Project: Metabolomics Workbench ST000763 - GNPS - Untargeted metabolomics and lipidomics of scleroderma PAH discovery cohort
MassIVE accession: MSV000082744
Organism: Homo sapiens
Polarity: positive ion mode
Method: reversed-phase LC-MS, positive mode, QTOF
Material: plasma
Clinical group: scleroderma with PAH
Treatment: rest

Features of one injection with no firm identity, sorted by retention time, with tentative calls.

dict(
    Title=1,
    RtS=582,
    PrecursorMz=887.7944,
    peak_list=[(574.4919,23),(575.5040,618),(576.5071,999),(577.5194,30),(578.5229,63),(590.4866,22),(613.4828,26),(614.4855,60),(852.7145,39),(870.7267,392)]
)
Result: Ion formula probably C56H104NO6+.

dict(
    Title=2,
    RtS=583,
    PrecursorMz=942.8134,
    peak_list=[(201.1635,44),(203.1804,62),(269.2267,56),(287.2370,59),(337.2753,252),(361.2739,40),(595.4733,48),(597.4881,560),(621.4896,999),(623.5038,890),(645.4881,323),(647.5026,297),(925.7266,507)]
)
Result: Ion formula probably C57H109NNaO7+. This ion alone may not settle the call.

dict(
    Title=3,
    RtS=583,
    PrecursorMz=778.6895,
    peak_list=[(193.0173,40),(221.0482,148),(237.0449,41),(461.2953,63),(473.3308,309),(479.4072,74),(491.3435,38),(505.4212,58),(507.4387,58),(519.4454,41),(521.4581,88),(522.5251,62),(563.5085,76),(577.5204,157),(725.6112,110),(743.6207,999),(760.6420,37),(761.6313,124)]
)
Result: Composition C48H92NO6+; not identified further.

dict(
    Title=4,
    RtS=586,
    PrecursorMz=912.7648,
    peak_list=[(88.1136,23),(339.2888,27),(575.5044,22),(599.5056,36),(601.5182,999,"C39H69O4+"),(603.5339,378,"C39H71O4+"),(613.4823,74,"C39H65O5+"),(615.4940,37),(625.5178,21),(877.7277,39),(895.7371,334,"C57H99O7+ (NH3 lost)"),(912.7645,859,"C57H102NO7+ precursor")]
)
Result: Ion formula probably C57H102NO7+.

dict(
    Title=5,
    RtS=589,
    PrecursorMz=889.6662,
    peak_list=[(88.0778,14),(88.1136,66),(89.1169,7),(575.5080,13,"C37H67O4+"),(576.5018,22),(601.5212,61,"C39H69O4+"),(602.5251,155),(604.5425,7),(823.6851,7,"C53H91O6+ (C2H3K lost)"),(872.7538,12),(874.6931,6),(889.6719,999,"C55H94KO6+ precursor")]
)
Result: Ion formula probably C55H94KO6+.

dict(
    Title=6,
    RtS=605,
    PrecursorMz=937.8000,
    peak_list=[(59.0632,52),(852.7122,182,"C54H94NO6+ (C5H11N lost)"),(902.8299,7),(934.8231,7),(937.7944,999,"C59H105N2O6+ precursor")]
)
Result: Ion formula probably C59H105N2O6+. This ion alone may not settle the call.

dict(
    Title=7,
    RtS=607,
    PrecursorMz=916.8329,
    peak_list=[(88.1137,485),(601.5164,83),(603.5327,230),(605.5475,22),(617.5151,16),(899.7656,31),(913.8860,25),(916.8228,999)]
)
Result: Composition C58H110NO6+; not identified further.

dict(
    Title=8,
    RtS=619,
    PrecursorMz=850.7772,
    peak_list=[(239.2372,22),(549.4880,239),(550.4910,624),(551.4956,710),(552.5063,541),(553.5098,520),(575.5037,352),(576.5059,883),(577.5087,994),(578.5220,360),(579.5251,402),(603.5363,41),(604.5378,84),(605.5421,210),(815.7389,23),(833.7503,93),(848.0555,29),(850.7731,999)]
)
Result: Composition C53H102NO6+; not identified further. Class: Glycerolipids. The selected precursor is its M+2 isotope peak.
